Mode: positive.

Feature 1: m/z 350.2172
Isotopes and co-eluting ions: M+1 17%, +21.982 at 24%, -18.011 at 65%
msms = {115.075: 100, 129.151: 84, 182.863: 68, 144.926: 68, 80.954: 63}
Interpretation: Ion formula probably C16H32NO7+. Some main peaks are unassigned, so the spectrum may be mixed. Elutes at 137 s. Collision energy 30.

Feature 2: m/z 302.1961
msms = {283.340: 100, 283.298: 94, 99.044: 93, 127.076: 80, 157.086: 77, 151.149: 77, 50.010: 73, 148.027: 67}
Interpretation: Ion formula probably C15H28NO5+. A better scan would help confirm this. The spectrum may be mixed. Elutes at 137 s. Collision energy 30.

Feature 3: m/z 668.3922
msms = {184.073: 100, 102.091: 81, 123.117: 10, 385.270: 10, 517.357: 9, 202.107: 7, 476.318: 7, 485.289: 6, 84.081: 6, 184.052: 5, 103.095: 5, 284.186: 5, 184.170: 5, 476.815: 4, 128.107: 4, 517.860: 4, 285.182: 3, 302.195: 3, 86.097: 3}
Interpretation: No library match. Formula: undetermined. Fragments with one fitting formula: 123.117 C9H15+, 102.091 C5H12NO+, 84.081 C5H10N+. The spectrum may be mixed. Elutes at 137 s. Collision energy 30.

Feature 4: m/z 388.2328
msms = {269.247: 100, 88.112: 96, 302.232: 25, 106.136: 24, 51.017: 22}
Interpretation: Ion formula probably C19H34NO7+. This ion alone may not settle the call. Estimated probability 0.71. The spectrum may be mixed. Elutes at 137 s. Collision energy 30.
Annotated peaks: 88.112 = C5H14N+ | 269.247 = C17H33O2+ | 302.232 = C16H32NO4+

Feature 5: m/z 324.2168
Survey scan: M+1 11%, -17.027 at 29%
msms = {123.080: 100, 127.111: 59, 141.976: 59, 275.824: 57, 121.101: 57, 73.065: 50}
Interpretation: Ion formula probably C18H30NO4+. A better scan would help confirm this. Estimated probability 0.88. Elutes at 137 s. Collision energy 30.
Annotated peaks: 73.065 = C4H9O+ | 121.101 = C9H13+ | 123.080 = C8H11O+ | 127.111 = C8H15O+

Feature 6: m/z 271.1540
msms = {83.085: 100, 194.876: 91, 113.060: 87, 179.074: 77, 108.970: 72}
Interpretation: Ion formula probably C14H23O5+. This ion alone may not settle the call. Some main peaks are unassigned, so the spectrum may be mixed. The spectrum may be mixed. Elutes at 138 s. Collision energy 30.

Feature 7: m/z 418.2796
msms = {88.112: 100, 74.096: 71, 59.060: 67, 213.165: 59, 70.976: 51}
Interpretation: The ion is C21H40NO7+. A better scan would help confirm this. The spectrum may be mixed. Elutes at 138 s. Collision energy 30.

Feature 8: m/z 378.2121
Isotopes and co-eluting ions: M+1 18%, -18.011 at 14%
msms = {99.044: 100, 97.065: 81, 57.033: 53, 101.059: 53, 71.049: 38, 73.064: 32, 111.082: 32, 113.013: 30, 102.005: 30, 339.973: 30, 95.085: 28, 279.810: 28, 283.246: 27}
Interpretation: Likely formula C17H28O8 ([M+NH4]+, ion C17H32NO8+). A better scan would help confirm this. Estimated probability 0.86. Elutes at 138 s. Collision energy 30.
Structure candidates for C17H28O8 [M+NH4]+, most likely first: C(OCC(COCC1CO1)(COCC1CO1)COCC1CO1)C1CO1 (34%) | CCC(=O)OCC(COC(=O)CC)(COC(=O)CC)COC(=O)CC (5%) | other (61%)
Annotated peaks: 57.033 = C3H5O+ | 71.049 = C4H7O+ | 73.064 = C4H9O+ | 95.085 = C7H11+ | 97.065 = C6H9O+ | 99.044 = C5H7O2+ | 101.059 = C5H9O2+

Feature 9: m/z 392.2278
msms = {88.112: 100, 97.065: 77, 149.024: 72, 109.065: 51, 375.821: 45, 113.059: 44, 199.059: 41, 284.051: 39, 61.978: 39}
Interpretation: Ion formula probably C18H34NO8+. Estimated probability 0.51. The spectrum may be mixed. Elutes at 138 s. Collision energy 30.
Annotated peaks: 88.112 = C5H14N+ | 97.065 = C6H9O+ | 109.065 = C7H9O+ | 113.059 = C6H9O2+ | 149.024 = C8H5O3+ | 199.059 = C9H11O5+

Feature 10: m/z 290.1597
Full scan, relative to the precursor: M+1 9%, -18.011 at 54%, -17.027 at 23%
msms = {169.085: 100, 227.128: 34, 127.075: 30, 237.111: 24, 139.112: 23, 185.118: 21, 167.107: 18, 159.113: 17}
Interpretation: Likely formula C13H20O6 ([M+NH4]+, ion C13H24NO6+). Estimated probability 0.83. Elutes at 138 s. Collision energy 30.
Annotated peaks: 127.075 = C7H11O2+ | 139.112 = C9H15O+ | 167.107 = C10H15O2+ | 169.085 = C9H13O3+ | 185.118 = C10H17O3+ | 227.128 = C12H19O4+ | 237.111 = C13H17O4+

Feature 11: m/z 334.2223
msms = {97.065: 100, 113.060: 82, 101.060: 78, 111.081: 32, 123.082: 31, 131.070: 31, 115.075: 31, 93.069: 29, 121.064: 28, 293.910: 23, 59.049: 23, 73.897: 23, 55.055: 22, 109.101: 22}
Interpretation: Likely formula C16H28O6 ([M+NH4]+, ion C16H32NO6+). Estimated probability 0.73. The spectrum may be mixed. Elutes at 138 s. Collision energy 30.
Annotated peaks: 55.055 = C4H7+ | 59.049 = C3H7O+ | 93.069 = C7H9+ | 97.065 = C6H9O+ | 101.060 = C5H9O2+ | 109.101 = C8H13+ | 111.081 = C7H11O+ | 113.060 = C6H9O2+ | 115.075 = C6H11O2+ | 121.064 = C8H9O+ | 131.070 = C6H11O3+

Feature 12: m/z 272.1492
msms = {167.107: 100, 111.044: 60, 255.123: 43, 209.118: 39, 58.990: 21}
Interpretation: Ion formula probably C13H22NO5+. Estimated probability 0.83. The spectrum may be mixed. Elutes at 139 s. Collision energy 30.
Annotated peaks: 111.044 = C6H7O2+ | 167.107 = C10H15O2+ | 209.118 = C12H17O3+

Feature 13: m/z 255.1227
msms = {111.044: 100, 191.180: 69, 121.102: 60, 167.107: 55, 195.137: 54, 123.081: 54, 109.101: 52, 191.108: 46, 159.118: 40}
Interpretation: Ion formula probably C13H19O5+. A better scan would help confirm this. Estimated probability 0.80. The spectrum may be mixed. Elutes at 139 s. Collision energy 30.
Annotated peaks: 109.101 = C8H13+ | 111.044 = C6H7O2+ | 121.102 = C9H13+ | 123.081 = C8H11O+

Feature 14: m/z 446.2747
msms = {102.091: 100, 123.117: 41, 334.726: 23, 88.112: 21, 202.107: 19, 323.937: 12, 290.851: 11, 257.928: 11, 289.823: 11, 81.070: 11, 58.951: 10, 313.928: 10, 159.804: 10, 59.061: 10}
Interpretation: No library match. Candidate ion formulas, none certain: C22H40NO8+ 0.54. Under C22H40NO8+: main product ions: 202.107 C9H16NO4+, 123.117 C9H15+, 81.070 C6H9+. The spectrum may be mixed. Elutes at 139 s. Collision energy 30.

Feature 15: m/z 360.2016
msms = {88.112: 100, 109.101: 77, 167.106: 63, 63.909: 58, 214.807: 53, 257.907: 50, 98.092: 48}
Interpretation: Ion formula probably C17H30NO7+. Estimated probability 0.51. The spectrum may be mixed. Elutes at 139 s. Collision energy 30.
Structure candidates for C17H29NO7 [M+H]+, most likely first: C=C(C)C(=O)OCCNC(=O)OC(C)CC(CC(O)CC)OC(C)=O (12%) | other (88%)
Annotated peaks: 88.112 = C5H14N+ | 109.101 = C8H13+ | 167.106 = C10H15O2+

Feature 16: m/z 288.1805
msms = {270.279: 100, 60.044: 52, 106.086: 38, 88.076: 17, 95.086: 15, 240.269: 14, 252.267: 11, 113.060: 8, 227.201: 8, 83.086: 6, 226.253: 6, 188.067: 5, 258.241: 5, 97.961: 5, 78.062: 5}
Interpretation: Ion formula probably C14H26NO5+. A better scan would help confirm this. The spectrum may be mixed. Elutes at 139 s. Collision energy 30.

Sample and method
Organism: Caenorhabditis elegans
Mass spectrometer: Thermo Orbitrap ID-X Tribrid
Method: positive mode lipidomics, C18
Material: whole worms (day 1 adults)
Time: day 1 adult
Genotype: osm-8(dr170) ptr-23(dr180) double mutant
Medium: NGM plates with OP50, 51 mM NaCl
This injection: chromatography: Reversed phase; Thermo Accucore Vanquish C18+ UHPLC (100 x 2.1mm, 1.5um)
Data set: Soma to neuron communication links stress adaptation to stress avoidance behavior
